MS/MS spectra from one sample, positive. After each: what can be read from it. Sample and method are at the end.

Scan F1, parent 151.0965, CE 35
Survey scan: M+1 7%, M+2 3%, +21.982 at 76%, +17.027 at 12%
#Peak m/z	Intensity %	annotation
45.033	100.0	C2H5O+
89.059	8.0	C4H9O2+ from *CCOCCO
Call: Likely Triethylene glycol, OCCOCCOCCO (C6H14O4, [M+H]+). Class: Organooxygen compounds. Confidence 0.77. Retention 11.0 min.
Chance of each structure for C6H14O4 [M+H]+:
  0.77 Triethylene glycol, OCCOCCOCCO
  0.23 other

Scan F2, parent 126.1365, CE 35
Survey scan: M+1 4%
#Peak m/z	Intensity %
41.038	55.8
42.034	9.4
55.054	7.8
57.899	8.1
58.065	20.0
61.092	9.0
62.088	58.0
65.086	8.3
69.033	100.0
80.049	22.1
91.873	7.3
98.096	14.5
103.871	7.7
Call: No formula scored well. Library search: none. Retention 11.0 min.

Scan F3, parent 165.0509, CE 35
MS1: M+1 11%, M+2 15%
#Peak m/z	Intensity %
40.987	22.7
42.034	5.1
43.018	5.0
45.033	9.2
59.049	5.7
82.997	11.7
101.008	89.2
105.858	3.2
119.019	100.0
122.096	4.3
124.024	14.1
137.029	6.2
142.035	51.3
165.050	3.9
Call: Probably not a sample metabolite as such: magnesium adduct ion, MgC6H9N2O2+. Confidence 0.65. Retention 11.0 min.

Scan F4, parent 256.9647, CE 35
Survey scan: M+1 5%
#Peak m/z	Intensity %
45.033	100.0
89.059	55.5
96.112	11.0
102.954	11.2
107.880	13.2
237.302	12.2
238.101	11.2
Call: By mass alone: 45.033 C2H5O+. No formula scored well. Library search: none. Retention 11.1 min.

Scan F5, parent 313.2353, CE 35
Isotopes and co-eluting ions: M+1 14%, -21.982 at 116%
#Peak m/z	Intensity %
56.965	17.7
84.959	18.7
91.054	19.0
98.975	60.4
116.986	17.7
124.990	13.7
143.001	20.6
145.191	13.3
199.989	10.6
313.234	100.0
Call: Ion formula C16H34NaO4+; adduct and structure open. This ion alone may not settle the call. Some main peaks are unassigned, so the spectrum may be mixed. Retention 11.1 min.

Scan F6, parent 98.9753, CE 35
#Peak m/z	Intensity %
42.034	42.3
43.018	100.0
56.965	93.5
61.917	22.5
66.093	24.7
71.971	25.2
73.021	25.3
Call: Precursor loses C2H2O to 56.965. No formula scored well. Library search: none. Retention 11.0 min.

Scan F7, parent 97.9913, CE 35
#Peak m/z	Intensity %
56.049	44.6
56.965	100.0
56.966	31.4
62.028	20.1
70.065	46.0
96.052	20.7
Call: No formula scored well. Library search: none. Retention 11.0 min.

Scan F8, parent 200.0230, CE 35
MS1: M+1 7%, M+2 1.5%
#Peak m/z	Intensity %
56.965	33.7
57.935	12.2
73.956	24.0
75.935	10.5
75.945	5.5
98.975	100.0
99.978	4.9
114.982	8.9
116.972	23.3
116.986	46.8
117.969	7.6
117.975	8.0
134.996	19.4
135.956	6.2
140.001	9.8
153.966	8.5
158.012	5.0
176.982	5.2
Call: Likely inorganic or metal-containing ion. Confidence 0.80. Retention 11.0 min.

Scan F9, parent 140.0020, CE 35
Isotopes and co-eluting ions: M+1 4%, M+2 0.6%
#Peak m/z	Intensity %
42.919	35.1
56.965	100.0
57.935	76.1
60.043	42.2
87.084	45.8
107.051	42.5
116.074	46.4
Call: Likely inorganic or metal-containing ion. A better scan would help confirm this. Confidence 0.78. Retention 11.0 min.

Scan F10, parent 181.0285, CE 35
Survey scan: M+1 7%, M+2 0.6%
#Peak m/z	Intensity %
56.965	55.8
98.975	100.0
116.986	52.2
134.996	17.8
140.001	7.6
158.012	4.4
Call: Likely inorganic or metal-containing ion. Confidence 0.80. Retention 11.0 min.

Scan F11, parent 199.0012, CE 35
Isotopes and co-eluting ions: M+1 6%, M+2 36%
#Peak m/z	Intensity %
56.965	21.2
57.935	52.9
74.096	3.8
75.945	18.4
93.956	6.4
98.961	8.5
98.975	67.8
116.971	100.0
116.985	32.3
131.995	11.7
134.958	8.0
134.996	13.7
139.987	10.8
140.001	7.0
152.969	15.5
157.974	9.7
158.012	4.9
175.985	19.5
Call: Likely inorganic or metal-containing ion. Confidence 0.80. Retention 11.0 min.

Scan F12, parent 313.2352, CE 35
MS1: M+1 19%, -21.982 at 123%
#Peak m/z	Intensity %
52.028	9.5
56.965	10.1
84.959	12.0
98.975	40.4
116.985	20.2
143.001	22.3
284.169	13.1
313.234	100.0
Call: Ion formula C16H34NaO4+; adduct and structure open. This ion alone may not settle the call. Some main peaks are unassigned, so the spectrum may be mixed. Retention 11.0 min.

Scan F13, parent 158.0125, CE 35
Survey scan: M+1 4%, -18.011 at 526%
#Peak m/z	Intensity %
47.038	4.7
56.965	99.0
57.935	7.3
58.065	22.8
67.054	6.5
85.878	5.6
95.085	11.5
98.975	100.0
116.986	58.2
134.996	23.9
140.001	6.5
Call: Likely inorganic or metal-containing ion. Confidence 0.80. Retention 11.0 min.

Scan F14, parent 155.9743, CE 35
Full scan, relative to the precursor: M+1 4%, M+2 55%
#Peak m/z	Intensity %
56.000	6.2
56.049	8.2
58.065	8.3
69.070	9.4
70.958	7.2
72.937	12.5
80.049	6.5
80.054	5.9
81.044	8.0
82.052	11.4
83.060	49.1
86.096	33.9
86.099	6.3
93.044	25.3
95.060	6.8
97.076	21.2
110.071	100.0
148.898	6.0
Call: No formula scored well. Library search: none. Retention 11.0 min.

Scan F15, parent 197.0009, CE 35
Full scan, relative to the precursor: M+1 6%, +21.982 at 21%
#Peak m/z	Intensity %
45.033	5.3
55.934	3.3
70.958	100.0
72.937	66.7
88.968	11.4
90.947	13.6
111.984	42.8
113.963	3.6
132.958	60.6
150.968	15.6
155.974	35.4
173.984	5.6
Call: Likely inorganic or metal-containing ion. Confidence 0.80. Retention 11.0 min.

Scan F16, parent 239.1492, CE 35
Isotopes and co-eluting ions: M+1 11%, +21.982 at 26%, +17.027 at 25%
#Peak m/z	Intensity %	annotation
45.033	100.0	C2H5O+
52.976	3.1
89.059	40.3	C4H9O2+
98.975	4.1
105.033	3.7
116.972	5.6
133.085	10.3	C6H13O3+
157.974	3.3
Call: [M+H]+ of C10H22O6; probably pentaethylene glycol, OCCOCCOCCOCCOCCO or a near isomer. Class: Organooxygen compounds. Confidence 0.78. Retention 11.1 min.
Chance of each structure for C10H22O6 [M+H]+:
  0.48 pentaethylene glycol, OCCOCCOCCOCCOCCO
  0.52 other

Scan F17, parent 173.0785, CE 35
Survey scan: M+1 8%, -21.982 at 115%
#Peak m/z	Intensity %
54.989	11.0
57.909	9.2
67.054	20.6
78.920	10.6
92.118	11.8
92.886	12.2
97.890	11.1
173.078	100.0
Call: Best ion formula, uncertain: C6H14NaO4+. A better scan would help confirm this. Retention 11.0 min.

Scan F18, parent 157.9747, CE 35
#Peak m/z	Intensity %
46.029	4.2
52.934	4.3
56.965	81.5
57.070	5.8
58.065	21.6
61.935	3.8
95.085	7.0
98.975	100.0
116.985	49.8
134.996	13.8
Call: Likely inorganic or metal-containing ion. Confidence 0.80. The spectrum may be mixed. Retention 11.0 min.

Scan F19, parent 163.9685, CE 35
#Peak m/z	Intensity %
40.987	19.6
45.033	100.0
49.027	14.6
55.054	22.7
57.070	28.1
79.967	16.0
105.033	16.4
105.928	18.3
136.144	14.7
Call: No formula scored well. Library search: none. Retention 11.0 min.

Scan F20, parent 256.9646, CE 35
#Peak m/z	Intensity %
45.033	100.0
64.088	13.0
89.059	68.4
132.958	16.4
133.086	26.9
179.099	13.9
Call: By mass alone: 45.033 C2H5O+. No formula scored well. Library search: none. Retention 11.0 min.

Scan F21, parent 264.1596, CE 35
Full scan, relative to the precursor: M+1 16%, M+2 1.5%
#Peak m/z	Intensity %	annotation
61.888	3.7
66.054	3.9
70.065	4.7	C4H8N+
71.068	4.2
88.075	65.3	C4H10NO+
89.079	25.6
89.889	3.5
95.126	3.4
109.064	6.4	C7H9O+
121.064	19.6	C8H9O+
122.068	18.6
128.106	24.9	C7H14NO+
129.110	19.9
149.096	65.2	C10H13O+
150.099	100.0
178.095	4.6
Call: Likely formula C15H21NO3 ([M+H]+, ion C15H22NO3+). Confidence 0.96. Retention 11.1 min.
Chance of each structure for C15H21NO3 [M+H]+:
  0.27 1-(4-methoxyphenyl)-2-methyl-2-morpholin-4-ylpropan-1-one, COc1ccc(C(=O)C(C)(C)N2CCOCC2)cc1
  0.05 1-(3-methoxyphenyl)-2-methyl-2-morpholin-4-ylpropan-1-one, COc1cccc(C(=O)C(C)(C)N2CCOCC2)c1
  0.04 2-(4-methoxyphenyl)-2-methyl-1-morpholin-4-ylpropan-1-one, COc1ccc(C(C)(C)C(=O)N2CCOCC2)cc1
  0.64 other

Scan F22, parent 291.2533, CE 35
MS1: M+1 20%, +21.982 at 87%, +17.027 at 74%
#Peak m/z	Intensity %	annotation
57.070	62.5	C4H9+
71.085	34.4	C5H11+
85.101	30.0	C6H13+
89.059	100.0
133.085	10.5
151.096	23.0	C6H15O4+
156.009	6.4
Call: [M+H]+ of C16H34O4; probably 2-[2-(2-decoxyethoxy)ethoxy]ethanol, CCCCCCCCCCOCCOCCOCCO or a near isomer. Class: Organooxygen compounds. Confidence 0.73. Retention 11.0 min.
Chance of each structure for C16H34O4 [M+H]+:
  0.73 2-[2-(2-decoxyethoxy)ethoxy]ethanol, CCCCCCCCCCOCCOCCOCCO
  0.27 other

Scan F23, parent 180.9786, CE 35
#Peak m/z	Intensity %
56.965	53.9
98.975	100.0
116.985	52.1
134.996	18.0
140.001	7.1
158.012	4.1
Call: Probably not a sample metabolite as such: calcium adduct ion, CaC4H3N3O3+. Confidence 0.65. The spectrum may be mixed. Retention 11.1 min.

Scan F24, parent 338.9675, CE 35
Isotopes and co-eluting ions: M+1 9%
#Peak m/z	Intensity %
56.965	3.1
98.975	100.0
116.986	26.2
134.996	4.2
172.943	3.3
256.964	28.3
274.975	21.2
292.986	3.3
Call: Likely inorganic or metal-containing ion. Confidence 0.80. Retention 11.0 min.

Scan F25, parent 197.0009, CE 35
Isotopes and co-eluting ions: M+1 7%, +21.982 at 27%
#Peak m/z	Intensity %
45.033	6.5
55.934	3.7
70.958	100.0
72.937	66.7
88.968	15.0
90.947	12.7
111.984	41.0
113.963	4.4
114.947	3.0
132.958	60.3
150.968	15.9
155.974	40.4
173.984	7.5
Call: Likely inorganic or metal-containing ion. Confidence 0.80. Retention 11.1 min.

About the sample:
Organism: Homo sapiens
Acquired on: Thermo Orbitrap Fusion Lumos Tribrid
Method: HILIC positive
Material: bone marrow serum
Treatment: CD19 CAR T cell therapy
Time: day 28 after CAR T infusion
Clinical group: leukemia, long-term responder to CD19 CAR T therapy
Sample metadata: sample source: Bone marrow serum
Title: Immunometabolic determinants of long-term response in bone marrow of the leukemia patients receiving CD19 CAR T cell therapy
